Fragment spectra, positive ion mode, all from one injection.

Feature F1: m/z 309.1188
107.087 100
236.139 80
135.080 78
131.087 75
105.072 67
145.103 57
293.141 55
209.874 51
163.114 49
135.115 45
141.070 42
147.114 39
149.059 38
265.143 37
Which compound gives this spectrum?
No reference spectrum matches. Formula: undetermined. Low-mass fragments fit 141.070 C11H9+, 131.087 C10H11+. Elutes at 4.4 min. Collision energy 15.

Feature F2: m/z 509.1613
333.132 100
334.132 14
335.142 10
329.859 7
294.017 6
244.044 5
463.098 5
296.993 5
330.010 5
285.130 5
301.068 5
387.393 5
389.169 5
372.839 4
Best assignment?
Ion formula probably C22H30NaO12+. A better scan would help confirm this. Estimated probability 0.72. Elutes at 4.5 min. Collision energy 15.
Peaks: 333.132 C16H22NaO6+ (C6H8O6 lost); 301.068 C14H14NaO6+; 285.130 C12H22NaO6+

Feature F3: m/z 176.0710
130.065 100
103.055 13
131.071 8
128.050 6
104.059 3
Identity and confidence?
Tentatively Indole-3-acetic acid, O=C(O)Cc1c[nH]c2ccccc12 (C10H9NO2, [M+H]+). Estimated probability 0.56. Elutes at 4.3 min. Collision energy 15.
Candidates for C10H9NO2 [M+H]+, with the chance of each: Indole-3-acetic acid, O=C(O)Cc1c[nH]c2ccccc12, p=0.56; not listed, p=0.44
Peaks: 130.065 C9H8N+ (CH2O2 lost); 128.050 C9H6N+ (CH4O2 lost); 103.055 C8H7+ (C2H3NO2 lost)

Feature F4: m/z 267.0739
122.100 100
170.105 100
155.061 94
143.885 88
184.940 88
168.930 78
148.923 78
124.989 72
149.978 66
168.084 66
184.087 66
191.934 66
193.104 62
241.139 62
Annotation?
Ion formula probably C13H12N2NaO3+. A better scan would help confirm this. Much of the strong signal is not assigned to this ion. Elutes at 5.5 min. Collision energy 15.

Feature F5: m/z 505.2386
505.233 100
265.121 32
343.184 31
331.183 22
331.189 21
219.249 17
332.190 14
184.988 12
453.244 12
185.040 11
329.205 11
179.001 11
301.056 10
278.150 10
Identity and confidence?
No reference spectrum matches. Formula: undetermined. Precursor loses C6H10O5 to 343.184, C6H8O6 to 329.205. Elutes at 4.3 min. Collision energy 15.

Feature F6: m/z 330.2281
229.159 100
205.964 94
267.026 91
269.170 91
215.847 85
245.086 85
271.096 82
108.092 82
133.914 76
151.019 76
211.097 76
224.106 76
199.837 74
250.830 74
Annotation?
Ion formula probably C17H32NO5+. Much of the strong signal is not assigned to this ion. Elutes at 4.7 min. Collision energy 15.

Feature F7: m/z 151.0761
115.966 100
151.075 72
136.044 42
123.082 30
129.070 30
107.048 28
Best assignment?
Composition C9H11O2+; not identified further. A better scan would help confirm this. Elutes at 5.0 min. Collision energy 15.

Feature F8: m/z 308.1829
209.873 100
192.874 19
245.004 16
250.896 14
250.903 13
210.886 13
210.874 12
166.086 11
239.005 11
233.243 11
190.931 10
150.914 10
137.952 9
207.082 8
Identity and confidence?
Ion formula probably C15H27NNaO4+. Another ion of the same compound would help confirm this. Much of the strong signal is not assigned to this ion. Elutes at 5.3 min. Collision energy 15.

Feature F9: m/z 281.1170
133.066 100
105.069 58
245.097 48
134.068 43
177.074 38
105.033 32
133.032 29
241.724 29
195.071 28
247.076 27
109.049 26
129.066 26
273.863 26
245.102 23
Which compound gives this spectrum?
Ion formula probably C18H17O3+. Much of the strong signal is not assigned to this ion. Elutes at 5.4 min. Collision energy 15.

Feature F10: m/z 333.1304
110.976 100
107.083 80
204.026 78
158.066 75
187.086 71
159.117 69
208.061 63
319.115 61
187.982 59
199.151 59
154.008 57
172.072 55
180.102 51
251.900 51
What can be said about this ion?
Ion formula probably C16H22NaO6+. Another ion of the same compound would help confirm this. Much of the strong signal is not assigned to this ion. Elutes at 4.7 min. Collision energy 15.

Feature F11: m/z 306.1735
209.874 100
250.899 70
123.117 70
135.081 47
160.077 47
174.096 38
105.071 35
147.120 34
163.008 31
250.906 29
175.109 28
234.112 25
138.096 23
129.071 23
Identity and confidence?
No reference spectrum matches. Formula: undetermined. Low-mass fragments fit 123.117 C9H15+, 105.071 C8H9+. Elutes at 4.9 min. Collision energy 15.

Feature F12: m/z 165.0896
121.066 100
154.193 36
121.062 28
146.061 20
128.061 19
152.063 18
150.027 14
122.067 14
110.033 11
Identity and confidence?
Composition C10H13O2+; not identified further. A better scan would help confirm this. Much of the strong signal is not assigned to this ion. Elutes at 4.8 min. Collision energy 15.

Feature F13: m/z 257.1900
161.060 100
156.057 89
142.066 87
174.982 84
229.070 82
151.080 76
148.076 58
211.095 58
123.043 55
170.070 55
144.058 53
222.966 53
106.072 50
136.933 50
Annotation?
Composition C18H25O+; not identified further. A better scan would help confirm this. Much of the strong signal is not assigned to this ion. Elutes at 5.7 min. Collision energy 15.

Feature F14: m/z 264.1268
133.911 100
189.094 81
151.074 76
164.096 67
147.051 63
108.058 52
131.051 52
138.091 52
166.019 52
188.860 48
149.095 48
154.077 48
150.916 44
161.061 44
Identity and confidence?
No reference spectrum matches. Formula: undetermined. Precursor loses C2H5NO2 to 189.094. Elutes at 4.9 min. Collision energy 15.

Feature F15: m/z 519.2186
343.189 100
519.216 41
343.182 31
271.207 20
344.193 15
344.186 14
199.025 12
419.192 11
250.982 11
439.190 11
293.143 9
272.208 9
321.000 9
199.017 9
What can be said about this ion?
Likely formula C25H36O10 ([M+Na]+, ion C25H36NaO10+). A better scan would help confirm this. Estimated probability 0.87. Elutes at 4.3 min. Collision energy 15.
Peaks: 519.216 C25H36NaO10+ precursor; 343.189 C19H28NaO4+ (C6H8O6 lost); 271.207 C19H27O+; 199.025 C8H7O6+

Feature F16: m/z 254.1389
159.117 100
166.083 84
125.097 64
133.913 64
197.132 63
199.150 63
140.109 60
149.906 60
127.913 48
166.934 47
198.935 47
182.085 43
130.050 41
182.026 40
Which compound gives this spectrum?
Ion formula probably C13H20NO4+. Another ion of the same compound would help confirm this. Much of the strong signal is not assigned to this ion. Elutes at 4.4 min. Collision energy 15.

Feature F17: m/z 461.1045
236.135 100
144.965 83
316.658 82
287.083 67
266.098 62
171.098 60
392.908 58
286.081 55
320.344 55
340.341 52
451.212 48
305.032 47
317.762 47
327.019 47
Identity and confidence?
Ion formula probably C22H21O11+. A better scan would help confirm this. Much of the strong signal is not assigned to this ion. Elutes at 5.2 min. Collision energy 15.

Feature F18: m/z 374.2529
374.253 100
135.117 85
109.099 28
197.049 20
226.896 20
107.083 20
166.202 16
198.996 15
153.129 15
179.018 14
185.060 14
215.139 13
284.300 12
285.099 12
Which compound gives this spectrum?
Ion formula probably C19H36NO6+. A better scan would help confirm this. Elutes at 5.6 min. Collision energy 15.

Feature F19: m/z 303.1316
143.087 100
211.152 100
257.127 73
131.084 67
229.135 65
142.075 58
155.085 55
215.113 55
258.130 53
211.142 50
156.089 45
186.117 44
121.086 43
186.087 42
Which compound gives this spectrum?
Ion formula probably C14H20N2NaO4+. Another ion of the same compound would help confirm this. Estimated probability 0.88. Elutes at 4.6 min. Collision energy 15.
Peaks: 257.127 C13H18N2NaO2+ (CH2O2 lost); 229.135 C14H17N2O+ (H3NaO3 lost); 155.085 C12H11+ (C2H9N2NaO4 lost); 143.087 C11H11+ (C3H9N2NaO4 lost); 121.086 C5H13O3+ (C9H7N2NaO lost)

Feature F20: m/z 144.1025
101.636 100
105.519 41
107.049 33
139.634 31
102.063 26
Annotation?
Ion formula probably C7H14NO2+. May be an in-source fragment. Much of the strong signal is not assigned to this ion. The spectrum may be mixed. Elutes at 5.7 min. Collision energy 15.

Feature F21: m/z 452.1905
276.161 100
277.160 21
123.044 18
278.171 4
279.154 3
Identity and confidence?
Likely formula C22H29NO9 ([M+H]+, ion C22H30NO9+). A better scan would help confirm this. Estimated probability 0.87. Elutes at 4.9 min. Collision energy 15.
Peaks: 277.160 C20H21O+ (C2H9NO8 lost); 276.161 C16H22NO3+ (C6H8O6 lost); 123.044 C7H7O2+

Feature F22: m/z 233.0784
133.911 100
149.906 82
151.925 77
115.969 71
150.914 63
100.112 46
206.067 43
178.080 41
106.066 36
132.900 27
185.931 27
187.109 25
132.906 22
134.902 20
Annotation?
Likely inorganic or metal-containing ion. A better scan would help confirm this. Estimated probability 0.78. The spectrum may be mixed. Elutes at 5.3 min. Collision energy 15.

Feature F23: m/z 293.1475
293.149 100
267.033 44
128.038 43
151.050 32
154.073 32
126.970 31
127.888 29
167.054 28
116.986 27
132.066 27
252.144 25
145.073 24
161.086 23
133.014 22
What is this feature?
Composition C13H22N2NaO4+; not identified further. A better scan would help confirm this. Elutes at 5.7 min. Collision energy 15.

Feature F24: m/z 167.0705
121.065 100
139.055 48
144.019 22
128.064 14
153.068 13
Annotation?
Likely formula C9H10O3 ([M+H]+, ion C9H11O3+). Estimated probability 0.73. Elutes at 4.8 min. Collision energy 15.
Peaks: 121.065 C8H9O+ (CH2O2 lost)

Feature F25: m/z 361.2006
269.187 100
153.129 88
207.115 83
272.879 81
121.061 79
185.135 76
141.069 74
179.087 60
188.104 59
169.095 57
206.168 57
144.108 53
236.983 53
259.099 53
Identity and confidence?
Ion formula probably C21H29O5+. Much of the strong signal is not assigned to this ion. Elutes at 5.7 min. Collision energy 15.

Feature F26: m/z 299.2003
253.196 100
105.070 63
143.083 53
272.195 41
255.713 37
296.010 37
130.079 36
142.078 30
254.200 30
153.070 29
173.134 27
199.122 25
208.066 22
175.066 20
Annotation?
Ion formula probably C20H27O2+. Much of the strong signal is not assigned to this ion. Elutes at 4.7 min. Collision energy 15.

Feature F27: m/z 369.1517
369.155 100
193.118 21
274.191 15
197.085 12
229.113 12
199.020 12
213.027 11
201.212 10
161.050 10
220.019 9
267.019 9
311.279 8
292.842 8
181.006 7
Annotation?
Ion formula probably C16H26NaO8+. A better scan would help confirm this. Elutes at 4.6 min. Collision energy 15.

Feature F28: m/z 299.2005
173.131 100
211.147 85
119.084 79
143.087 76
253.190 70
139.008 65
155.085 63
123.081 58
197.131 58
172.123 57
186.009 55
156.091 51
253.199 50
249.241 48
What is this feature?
Ion formula probably C20H27O2+. Much of the strong signal is not assigned to this ion. Elutes at 5.2 min. Collision energy 15.

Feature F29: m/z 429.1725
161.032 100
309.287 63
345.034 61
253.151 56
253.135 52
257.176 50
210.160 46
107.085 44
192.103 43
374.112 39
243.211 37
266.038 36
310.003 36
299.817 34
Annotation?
Composition C18H30NaO10+; not identified further. A better scan would help confirm this. Much of the strong signal is not assigned to this ion. Elutes at 4.7 min. Collision energy 15.

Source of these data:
Mass spectrometer: Waters SYNAPT G2-S
